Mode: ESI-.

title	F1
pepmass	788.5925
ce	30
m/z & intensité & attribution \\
89.0242 & 29.0 & C3H5O3- \\
101.0239 & 12.3 & C4H5O3- \\
119.0347 & 15.8 & C4H7O4- \\
152.9956 & 37.8 &  \\
241.2170 & 11.9 & C15H29O2- \\
279.2320 & 19.6 & C18H31O2- \\
281.2486 & 42.0 & C18H33O2- \\
283.2639 & 100.0 & C18H35O2- \\
419.2565 & 42.4 &  \\
437.2668 & 15.5 &  \\
562.5198 & 49.0 & C36H68NO3- \\
580.5308 & 24.7 & C36H70NO4- \\
701.5076 & 15.1 & C38H71NO10-• \\
742.5847 & 28.3 & C42H80NO9- loss of CH2O2 \\
Tentative composition C43H82NO11-. This scan alone may not settle the call. Confidence 0.73. tR 11.4 min.

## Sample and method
Organism: Helicoverpa armigera
Acquired on: Thermo Fusion Tribrid Orbitrap
Preparation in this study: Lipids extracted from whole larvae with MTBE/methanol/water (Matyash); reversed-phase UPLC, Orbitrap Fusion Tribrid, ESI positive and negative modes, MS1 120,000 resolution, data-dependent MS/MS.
Medium: artificial diet
Time: early response (0.5-6 h)
Method: negative mode
Material: whole larvae
Treatment: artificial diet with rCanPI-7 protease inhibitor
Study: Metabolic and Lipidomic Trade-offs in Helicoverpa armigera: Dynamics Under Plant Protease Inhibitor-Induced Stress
